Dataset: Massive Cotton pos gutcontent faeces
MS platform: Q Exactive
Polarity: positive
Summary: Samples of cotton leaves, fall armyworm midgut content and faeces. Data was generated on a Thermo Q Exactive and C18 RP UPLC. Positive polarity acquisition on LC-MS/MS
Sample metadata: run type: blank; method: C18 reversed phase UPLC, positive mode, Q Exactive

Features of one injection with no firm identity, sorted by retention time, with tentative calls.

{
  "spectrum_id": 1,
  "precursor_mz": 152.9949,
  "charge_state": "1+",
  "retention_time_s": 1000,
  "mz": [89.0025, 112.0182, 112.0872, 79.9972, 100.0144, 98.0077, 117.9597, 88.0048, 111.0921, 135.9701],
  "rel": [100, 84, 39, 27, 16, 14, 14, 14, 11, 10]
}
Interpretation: Unassigned.

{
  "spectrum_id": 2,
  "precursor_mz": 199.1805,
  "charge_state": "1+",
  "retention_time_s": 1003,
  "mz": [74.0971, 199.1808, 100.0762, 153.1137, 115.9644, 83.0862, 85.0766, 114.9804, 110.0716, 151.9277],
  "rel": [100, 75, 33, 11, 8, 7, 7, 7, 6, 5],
  "assignment": ["C4H12N+", "precursor", "C5H10NO+ (loss of C6H13N)", "", "", "C6H11+", "C4H9N2+", "", "", ""]
}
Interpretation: Likely formula C11H22N2O ([M+H]+, ion C11H23N2O+). Estimated probability 0.90.
Ranked candidates for C11H22N2O [M+H]+: 3-cyclohexyl-1,1-diethylurea, CCN(CC)C(=O)NC1CCCCC1 0.19 | other 0.81

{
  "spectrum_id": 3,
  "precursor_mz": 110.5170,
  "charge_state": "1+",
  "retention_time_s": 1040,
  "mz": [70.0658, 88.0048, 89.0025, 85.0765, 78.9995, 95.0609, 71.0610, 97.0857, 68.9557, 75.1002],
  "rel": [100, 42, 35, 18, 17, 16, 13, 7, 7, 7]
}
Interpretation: Unassigned.

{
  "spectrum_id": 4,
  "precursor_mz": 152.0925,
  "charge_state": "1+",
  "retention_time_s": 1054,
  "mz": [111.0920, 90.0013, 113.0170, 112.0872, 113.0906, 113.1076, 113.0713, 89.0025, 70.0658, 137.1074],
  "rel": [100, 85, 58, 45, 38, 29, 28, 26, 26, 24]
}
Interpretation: Small ions: 113.1076 C6H13N2+.

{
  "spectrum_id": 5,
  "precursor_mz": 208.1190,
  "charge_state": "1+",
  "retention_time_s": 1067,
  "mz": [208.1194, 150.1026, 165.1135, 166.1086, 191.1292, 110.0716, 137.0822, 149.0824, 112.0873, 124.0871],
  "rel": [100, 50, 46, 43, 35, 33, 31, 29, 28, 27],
  "assignment": ["precursor", "C8H12N3+ (loss of CH2N2O)", "C8H13N4+ (loss of HNCO)", "C7H12N5+ (loss of C2H2O)", "", "C5H8N3+ (loss of C4H6N2O)", "C6H9N4+ (loss of C3H5NO)", "C7H9N4+ (loss of C2H5NO)", "C5H10N3+ (loss of C4H4N2O)", "C6H10N3+ (loss of C3H4N2O)"]
}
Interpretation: Tentative composition C9H14N5O+. Estimated probability 0.61.

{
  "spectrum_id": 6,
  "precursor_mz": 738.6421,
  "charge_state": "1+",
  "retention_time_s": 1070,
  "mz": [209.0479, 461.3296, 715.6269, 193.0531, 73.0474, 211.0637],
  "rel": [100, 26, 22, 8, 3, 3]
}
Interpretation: Candidate ion formulas, none certain: C45H88NO4S+ (52% of fragment height).

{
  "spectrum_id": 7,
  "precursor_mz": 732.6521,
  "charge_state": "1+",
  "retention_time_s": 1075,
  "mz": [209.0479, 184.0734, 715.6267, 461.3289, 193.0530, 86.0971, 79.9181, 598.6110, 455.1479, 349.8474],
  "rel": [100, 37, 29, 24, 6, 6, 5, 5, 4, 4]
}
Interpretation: Neutral losses: NH3 to 715.6267. Small ions: 86.0971 C5H12N+.

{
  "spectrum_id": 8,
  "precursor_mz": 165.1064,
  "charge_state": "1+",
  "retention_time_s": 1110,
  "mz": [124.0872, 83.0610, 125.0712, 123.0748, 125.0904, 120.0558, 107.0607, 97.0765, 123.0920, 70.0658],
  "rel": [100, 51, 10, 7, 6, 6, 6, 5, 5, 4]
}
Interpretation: No annotation.
